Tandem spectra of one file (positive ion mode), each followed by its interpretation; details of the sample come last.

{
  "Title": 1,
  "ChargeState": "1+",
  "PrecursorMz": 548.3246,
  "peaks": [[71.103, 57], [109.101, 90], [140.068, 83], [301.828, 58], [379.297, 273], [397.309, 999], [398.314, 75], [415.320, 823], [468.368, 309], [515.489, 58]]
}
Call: Composition C27H50NO8S+; not identified further. This scan alone may not settle the call. RT 4.4 min.

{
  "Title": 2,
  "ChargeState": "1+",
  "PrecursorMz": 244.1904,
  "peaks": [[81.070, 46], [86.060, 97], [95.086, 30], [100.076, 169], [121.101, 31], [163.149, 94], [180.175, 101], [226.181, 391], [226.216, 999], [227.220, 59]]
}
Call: C13H26NO3+; most likely C13H25NO3 as [M+H]+. No structure assigned. Some main peaks are unassigned, so the spectrum may be mixed. RT 4.4 min.

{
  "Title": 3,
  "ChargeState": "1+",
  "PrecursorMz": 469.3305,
  "peaks": [[95.085, 258, "C7H11+"], [105.070, 232, "C8H9+"], [107.085, 326, "C8H11+"], [119.086, 344, "C9H11+"], [145.101, 331, "C11H13+"], [147.117, 241, "C11H15+"], [158.118, 999], [159.117, 377, "C12H15+"], [173.132, 390, "C13H17+"], [187.148, 334, "C14H19+"]]
}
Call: Composition C30H45O4+; not identified further. Estimated probability 0.99. RT 4.4 min.
Candidates, with the chance of each: Quillaic acid, CC1(C)CCC2(C(=O)O)C(O)CC3(C)C(=CCC4C5(C)CCC(O)C(C)(C=O)C5CCC43C)C2C1 as [M+H-H2O]+ (0.09); Myrianthic acid, CC1CCC2(C(=O)O)CCC3(C)C(=CCC4C5(C)CC(O)C(O)C(C)(CO)C5CCC43C)C2C1(C)O as [M+H-2H2O]+ (0.04); Arjungenin, CC1(C)CCC2(C(=O)O)CCC3(C)C(=CCC4C5(C)CC(O)C(O)C(C)(CO)C5CCC43C)C2C1O as [M+H-2H2O]+ (0.03); not listed (0.84)

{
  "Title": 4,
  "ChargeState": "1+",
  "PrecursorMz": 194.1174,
  "peaks": [[58.066, 166, "C3H8N+"], [89.060, 8], [93.070, 7], [107.049, 26, "C7H7O+ (loss of C4H9NO)"], [111.968, 8], [116.968, 15], [135.044, 547, "C8H7O2+ (loss of C3H9N)"], [136.048, 28], [170.973, 7], [194.117, 999, "precursor"]]
}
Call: [M]+ of C11H16NO2; best candidate, uncertain: (4-carboxyphenyl)methyl-trimethylazanium, C[N+](C)(C)Cc1ccc(C(=O)O)cc1. Estimated probability 0.58. RT 4.4 min.
Candidates for C11H16NO2 [M]+, with the chance of each: (4-carboxyphenyl)methyl-trimethylazanium, C[N+](C)(C)Cc1ccc(C(=O)O)cc1 (0.58); (3-carboxyphenyl)methyl-trimethylazanium, C[N+](C)(C)Cc1cccc(C(=O)O)c1 (0.06); not listed (0.36)

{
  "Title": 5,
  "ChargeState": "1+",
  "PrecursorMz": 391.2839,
  "peaks": [[81.070, 274, "C6H9+"], [135.117, 333, "C10H15+"], [147.117, 157, "C11H15+"], [149.023, 407, "C8H5O3+"], [161.133, 226, "C12H17+"], [309.257, 224, "C23H33+ (loss of CH6O4)"], [319.242, 154, "C24H31+ (loss of H8O4)"], [337.252, 372, "C24H33O+ (loss of 3 H2O)"], [355.263, 999, "C24H35O2+ (loss of 2 H2O)"], [373.274, 191, "C24H37O3+ (loss of H2O)"]]
}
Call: [M+H]+ of C24H38O4; probably 12-Ketolithocholic acid, CC(CCC(=O)O)C1CCC2C3CCC4CC(O)CCC4(C)C3CC(=O)C12C or a near isomer. Estimated probability 0.73. RT 4.4 min.
Candidates for C24H38O4 [M+H]+, with the chance of each: 12-Ketolithocholic acid, CC(CCC(=O)O)C1CCC2C3CCC4CC(O)CCC4(C)C3CC(=O)C12C (0.28); 3beta-Hydroxy-11-oxo-5beta-cholan-24-oic Acid, CC(CCC(=O)O)C1CCC2C3CCC4CC(O)CCC4(C)C3C(=O)CC12C (0.12); 3alpha,7beta-Dihydroxy-5beta-chol-22-en-24-oic Acid, CC(C=CC(=O)O)C1CCC2C3C(O)CC4CC(O)CCC4(C)C3CCC12C (0.06); 7beta-Hydroxy-12-oxo-5beta-cholan-24-oic Acid, CC(CCC(=O)O)C1CCC2C3C(O)CC4CCCCC4(C)C3CC(=O)C12C (0.05); not listed (0.49)

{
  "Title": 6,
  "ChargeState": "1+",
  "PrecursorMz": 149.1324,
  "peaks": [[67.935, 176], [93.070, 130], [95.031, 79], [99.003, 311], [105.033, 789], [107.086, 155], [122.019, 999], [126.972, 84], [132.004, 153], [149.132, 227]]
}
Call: Ion formula probably C11H17+. Some main peaks are unassigned, so the spectrum may be mixed. RT 4.4 min.

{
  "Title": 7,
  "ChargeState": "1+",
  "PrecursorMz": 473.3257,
  "peaks": [[95.086, 478, "C7H11+"], [109.101, 300, "C8H13+"], [133.101, 286, "C10H13+"], [140.068, 999], [145.101, 281, "C11H13+"], [175.148, 298, "C13H19+"], [185.133, 274, "C14H17+"], [187.148, 421, "C14H19+"], [301.180, 372, "C19H25O3+"], [473.322, 273, "precursor"]]
}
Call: Ion formula probably C29H45O5+. Estimated probability 0.78. RT 4.5 min.

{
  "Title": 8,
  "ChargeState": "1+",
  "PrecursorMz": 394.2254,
  "peaks": [[67.055, 500, "C5H7+"], [81.070, 711, "C6H9+"], [93.070, 332, "C7H9+"], [95.086, 576, "C7H11+"], [107.085, 342, "C8H11+"], [109.101, 504, "C8H13+"], [135.117, 331, "C10H15+"], [277.216, 566], [279.231, 342], [357.270, 999]]
}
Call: C18H36NO6S+; most likely C18H32O6S as [M+NH4]+. No structure assigned. This scan alone may not settle the call. Estimated probability 0.85. RT 4.5 min.

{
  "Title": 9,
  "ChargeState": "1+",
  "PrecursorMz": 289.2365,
  "peaks": [[69.070, 981, "C5H9+"], [81.070, 726, "C6H9+"], [83.086, 835, "C6H11+"], [95.086, 777, "C7H11+"], [97.101, 999, "C7H13+"], [121.101, 558, "C9H13+"], [135.117, 612, "C10H15+"], [147.117, 462, "C11H15+"], [217.195, 874, "C16H25+ (loss of H8O4)"], [235.205, 615, "C16H27O+ (loss of 3 H2O)"]]
}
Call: C16H33O4+; most likely C16H32O4 as [M+H]+. No structure assigned. Estimated probability 1.00. RT 4.6 min.
Candidates for C16H32O4 [M+H]+, with the chance of each: 10,16-dihydroxyhexadecanoic acid, O=C(O)CCCCCCCCC(O)CCCCCCO (0.13); 9,16-dihydroxy-palmitic acid, O=C(O)CCCCCCCC(O)CCCCCCCO (0.05); 11,16-dihydroxyhexadecanoic acid, O=C(O)CCCCCCCCCC(O)CCCCCO (0.03); not listed (0.79)

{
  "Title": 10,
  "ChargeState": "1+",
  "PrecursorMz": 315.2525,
  "peaks": [[67.055, 541, "C5H7+"], [81.070, 828, "C6H9+"], [95.086, 665, "C7H11+"], [109.101, 358, "C8H13+"], [123.117, 351, "C9H15+"], [149.060, 413], [158.154, 459], [261.221, 220, "C18H29O+ (loss of 3 H2O)"], [269.189, 349], [279.231, 999, "C18H31O2+ (loss of 2 H2O)"]]
}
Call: C18H35O4+; most likely C18H34O4 as [M+H]+. No structure assigned. Likely class: Fatty Acyls. Estimated probability 0.90. RT 4.6 min.

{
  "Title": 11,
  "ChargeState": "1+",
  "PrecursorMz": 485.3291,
  "peaks": [[95.085, 391, "C7H11+"], [107.085, 300, "C8H11+"], [109.101, 280, "C8H13+"], [111.080, 999, "C7H11O+"], [121.101, 309, "C9H13+"], [159.117, 362, "C12H15+"], [161.132, 489, "C12H17+"], [173.132, 640, "C13H17+"], [189.164, 339, "C14H21+"], [201.164, 560, "C15H21+"]]
}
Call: C30H45O5+; most likely C30H44O5 as [M+H]+. No structure assigned. Likely class: Prenol lipids. Estimated probability 0.83. RT 4.6 min.

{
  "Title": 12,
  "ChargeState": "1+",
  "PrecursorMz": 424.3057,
  "peaks": [[81.070, 113, "C6H9+"], [90.977, 148], [119.086, 152, "C9H11+"], [133.101, 149, "C10H13+"], [147.117, 129, "C11H15+"], [159.116, 119, "C12H15+"], [271.168, 115], [335.237, 660, "C24H31O+ (loss of H11NO4)"], [353.248, 999, "C24H33O2+ (loss of H9NO3)"], [371.259, 690, "C24H35O3+ (loss of 2 H2O + NH3)"]]
}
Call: [M+NH4]+ of C24H38O5; a weak lead is CC(CCC(=O)O)C1CCC2C3C(=O)C(O)C4CC(O)CCC4(C)C3CCC12C or something close to it. Likely class: Steroids and steroid derivatives. This scan alone may not settle the call. Estimated probability 0.70. RT 4.6 min.
Candidates for C24H38O5 [M+NH4]+, with the chance of each: CC(CCC(=O)O)C1CCC2C3C(=O)C(O)C4CC(O)CCC4(C)C3CCC12C (0.13); not listed (0.87)

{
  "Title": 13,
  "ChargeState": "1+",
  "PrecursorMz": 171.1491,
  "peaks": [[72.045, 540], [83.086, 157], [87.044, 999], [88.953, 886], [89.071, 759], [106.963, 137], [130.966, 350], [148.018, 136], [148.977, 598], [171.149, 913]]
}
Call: C9H19N2O+; most likely C9H18N2O as [M+H]+. No structure assigned. Some main peaks are unassigned, so the spectrum may be mixed. RT 4.7 min.

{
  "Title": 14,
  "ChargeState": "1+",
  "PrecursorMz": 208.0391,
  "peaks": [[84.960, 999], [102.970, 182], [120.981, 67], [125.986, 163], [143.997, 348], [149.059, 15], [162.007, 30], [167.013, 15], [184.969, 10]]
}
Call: Likely calcium adduct ion: CaC7H10N3O2+. Estimated probability 0.80. RT 4.7 min.

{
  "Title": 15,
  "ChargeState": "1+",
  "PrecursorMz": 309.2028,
  "peaks": [[81.070, 91, "C6H9+"], [93.070, 82, "C7H9+"], [95.085, 99, "C7H11+"], [107.086, 42, "C8H11+"], [121.101, 82, "C9H13+"], [217.143, 40, "C11H21O4+ (loss of C5H9Na)"], [226.147, 102], [248.143, 81], [257.146, 75], [309.203, 999, "precursor"]]
}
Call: Ion formula probably C16H30NaO4+. This scan alone may not settle the call. Estimated probability 0.80. RT 4.7 min.

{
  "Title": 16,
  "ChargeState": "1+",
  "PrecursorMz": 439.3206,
  "peaks": [[95.085, 514, "C7H11+"], [105.070, 448, "C8H9+"], [119.086, 722, "C9H11+"], [131.086, 449, "C10H11+"], [144.102, 999], [145.101, 727, "C11H13+"], [173.133, 932, "C13H17+"], [175.148, 470, "C13H19+"], [187.148, 576, "C14H19+"], [189.164, 628, "C14H21+"]]
}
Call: Composition C29H43O3+; not identified further. Estimated probability 1.00. RT 4.7 min.

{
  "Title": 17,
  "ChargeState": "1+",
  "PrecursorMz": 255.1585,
  "peaks": [[57.070, 92, "C4H9+"], [109.101, 181, "C8H13+"], [139.075, 120, "C8H11O2+"], [149.132, 114, "C11H17+"], [151.148, 118, "C11H19+"], [167.143, 86, "C11H19O+ (loss of C3H4O3)"], [195.138, 999, "C12H19O2+ (loss of C2H4O2)"], [196.142, 70], [232.929, 67], [255.158, 86, "precursor"]]
}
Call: C14H23O4+; most likely C14H22O4 as [M+H]+. No structure assigned. Estimated probability 0.90. RT 4.7 min.

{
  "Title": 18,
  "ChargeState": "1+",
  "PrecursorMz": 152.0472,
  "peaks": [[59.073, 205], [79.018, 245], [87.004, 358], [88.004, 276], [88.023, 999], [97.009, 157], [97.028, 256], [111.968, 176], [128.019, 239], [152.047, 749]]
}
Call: Ion formula probably C6H11KNO+. Another ion of the same compound would help confirm this. Some main peaks are unassigned, so the spectrum may be mixed. RT 4.8 min.

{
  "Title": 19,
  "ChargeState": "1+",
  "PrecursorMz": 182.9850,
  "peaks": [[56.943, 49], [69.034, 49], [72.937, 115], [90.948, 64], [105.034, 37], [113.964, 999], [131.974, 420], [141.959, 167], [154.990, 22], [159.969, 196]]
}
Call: Likely inorganic or metal-containing ion. Estimated probability 0.80. RT 4.8 min.

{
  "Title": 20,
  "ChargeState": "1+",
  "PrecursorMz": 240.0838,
  "peaks": [[69.070, 65, "C5H9+"], [87.044, 759, "C4H7O2+"], [92.907, 39], [119.085, 40, "C9H11+"], [121.101, 51], [148.015, 39], [158.082, 317, "C7H12NO3+ (loss of C2H3NaO2)"], [172.097, 999, "C8H14NO3+ (loss of CHNaO2)"], [227.127, 76], [240.082, 136, "precursor"]]
}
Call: Ion formula probably C9H15NNaO5+. Another ion of the same compound would help confirm this. Estimated probability 0.87. RT 4.8 min.

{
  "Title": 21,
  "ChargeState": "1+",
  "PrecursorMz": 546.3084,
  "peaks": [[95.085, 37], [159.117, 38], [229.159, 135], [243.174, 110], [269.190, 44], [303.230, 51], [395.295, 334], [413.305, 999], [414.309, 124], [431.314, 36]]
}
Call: Ion formula probably C27H48NO8S+. RT 4.9 min.

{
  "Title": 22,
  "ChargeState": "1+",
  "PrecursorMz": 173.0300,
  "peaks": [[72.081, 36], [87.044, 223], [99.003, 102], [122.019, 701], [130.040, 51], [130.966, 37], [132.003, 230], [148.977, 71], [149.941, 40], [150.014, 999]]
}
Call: No formula scored well. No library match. RT 4.9 min.

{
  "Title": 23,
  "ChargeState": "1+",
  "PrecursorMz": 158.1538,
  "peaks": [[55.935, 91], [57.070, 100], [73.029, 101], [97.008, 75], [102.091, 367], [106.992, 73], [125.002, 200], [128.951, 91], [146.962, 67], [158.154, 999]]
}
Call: C9H20NO+; most likely C9H19NO as [M+H]+. No structure assigned. RT 4.9 min.

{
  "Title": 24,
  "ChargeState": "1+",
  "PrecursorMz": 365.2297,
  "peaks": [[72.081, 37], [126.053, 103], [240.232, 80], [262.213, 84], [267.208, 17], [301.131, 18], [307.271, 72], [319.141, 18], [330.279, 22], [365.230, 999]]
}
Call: Composition C19H34NaO5+; not identified further. Another ion of the same compound would help confirm this. RT 4.9 min.

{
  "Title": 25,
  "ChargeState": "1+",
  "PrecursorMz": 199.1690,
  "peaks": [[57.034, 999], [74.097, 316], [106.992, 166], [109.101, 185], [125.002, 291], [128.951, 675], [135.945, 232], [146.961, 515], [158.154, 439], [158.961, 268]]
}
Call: Ion formula probably C12H23O2+. Possibly formed in the source. Some main peaks are unassigned, so the spectrum may be mixed. RT 4.9 min.

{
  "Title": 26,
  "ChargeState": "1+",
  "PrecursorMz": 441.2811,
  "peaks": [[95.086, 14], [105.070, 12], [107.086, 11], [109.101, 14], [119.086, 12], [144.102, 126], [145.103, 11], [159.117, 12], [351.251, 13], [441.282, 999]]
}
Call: Fragments with one fitting formula: 159.117 C12H15+, 119.086 C9H11+, 109.101 C8H13+, 107.086 C8H11+, 105.070 C8H9+, 95.086 C7H11+. No formula scored well. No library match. RT 4.9 min.

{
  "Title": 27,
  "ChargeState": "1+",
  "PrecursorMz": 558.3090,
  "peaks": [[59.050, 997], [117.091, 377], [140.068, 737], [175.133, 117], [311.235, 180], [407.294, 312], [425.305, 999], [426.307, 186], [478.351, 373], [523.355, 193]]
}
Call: Mass differences fit SO3 to 478.351. Fragments with one fitting formula: 59.050 C3H7O+. No formula scored well. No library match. RT 5.0 min.

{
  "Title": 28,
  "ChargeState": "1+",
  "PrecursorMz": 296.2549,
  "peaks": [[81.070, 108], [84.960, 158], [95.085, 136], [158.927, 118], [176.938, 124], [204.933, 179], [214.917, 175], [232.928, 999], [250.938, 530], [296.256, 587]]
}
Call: Likely inorganic or metal-containing ion. Estimated probability 0.80. RT 5.0 min.

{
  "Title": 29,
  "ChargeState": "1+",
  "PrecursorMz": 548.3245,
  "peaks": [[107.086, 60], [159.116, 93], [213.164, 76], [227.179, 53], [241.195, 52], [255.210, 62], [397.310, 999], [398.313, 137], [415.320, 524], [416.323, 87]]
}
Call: C27H50NO8S+; most likely C27H46O8S as [M+NH4]+. No structure assigned. RT 5.0 min.

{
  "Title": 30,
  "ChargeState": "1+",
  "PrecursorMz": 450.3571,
  "peaks": [[81.070, 47, "C6H9+"], [95.085, 96, "C7H11+"], [107.085, 81, "C8H11+"], [121.101, 47, "C9H13+"], [145.101, 102, "C11H13+"], [213.164, 117, "C16H21+"], [255.209, 91], [397.310, 999, "C27H41O2+ (loss of 2 H2O + NH3)"], [398.313, 180], [415.320, 320, "C27H43O3+ (loss of H2O + NH3)"]]
}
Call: C27H48NO4+; most likely C27H44O4 as [M+NH4]+. No structure assigned. Estimated probability 0.89. RT 5.0 min.
Candidates for C27H44O4 [M+NH4]+, with the chance of each: 3beta,7alpha-Dihydroxy-5-cholestenoate, CC(CCCC(C)C1CCC2C3C(O)C=C4CC(O)CCC4(C)C3CCC12C)C(=O)O (0.17); CC(CCCC(C)C1CCC2C3=CCC4CC(O)CCC4(C)C3CC(O)C21C)C(=O)O (in silico) (0.03); not listed (0.80)

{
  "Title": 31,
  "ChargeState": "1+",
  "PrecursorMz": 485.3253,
  "peaks": [[119.086, 273, "C9H11+"], [140.068, 999], [145.101, 236, "C11H13+"], [159.117, 252, "C12H15+"], [161.132, 272, "C12H17+"], [173.133, 396, "C13H17+"], [187.148, 420, "C14H19+"], [201.164, 289, "C15H21+"], [233.154, 403, "C15H21O2+"], [247.169, 234, "C16H23O2+"]]
}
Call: Composition C30H45O5+; not identified further. Estimated probability 0.92. RT 5.1 min.

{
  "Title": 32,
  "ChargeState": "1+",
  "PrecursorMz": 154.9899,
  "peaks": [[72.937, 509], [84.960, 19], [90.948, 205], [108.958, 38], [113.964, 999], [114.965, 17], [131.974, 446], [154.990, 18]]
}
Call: Likely inorganic or metal-containing ion. Estimated probability 0.80. RT 5.1 min.

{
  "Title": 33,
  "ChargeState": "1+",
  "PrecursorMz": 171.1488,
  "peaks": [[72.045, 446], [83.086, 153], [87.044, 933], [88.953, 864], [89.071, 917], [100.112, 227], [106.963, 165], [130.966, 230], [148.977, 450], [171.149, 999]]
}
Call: C9H19N2O+; most likely C9H18N2O as [M+H]+. No structure assigned. Some main peaks are unassigned, so the spectrum may be mixed. RT 5.1 min.

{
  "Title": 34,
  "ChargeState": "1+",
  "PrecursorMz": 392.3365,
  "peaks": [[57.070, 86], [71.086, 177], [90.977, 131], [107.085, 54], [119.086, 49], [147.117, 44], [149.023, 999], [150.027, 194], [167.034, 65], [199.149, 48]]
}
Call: Fragments with one fitting formula: 107.085 C8H11+, 71.086 C5H11+, 57.070 C4H9+. No formula scored well. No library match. RT 5.1 min.

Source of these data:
Organism: Mus musculus
Instrument: Q Exactive
Preparation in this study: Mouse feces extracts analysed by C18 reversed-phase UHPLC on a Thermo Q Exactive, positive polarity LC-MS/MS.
Sample metadata: genotype: Fpr1 knockout; medium: normal chow diet; material: feces
Title: SEED - Fpr1
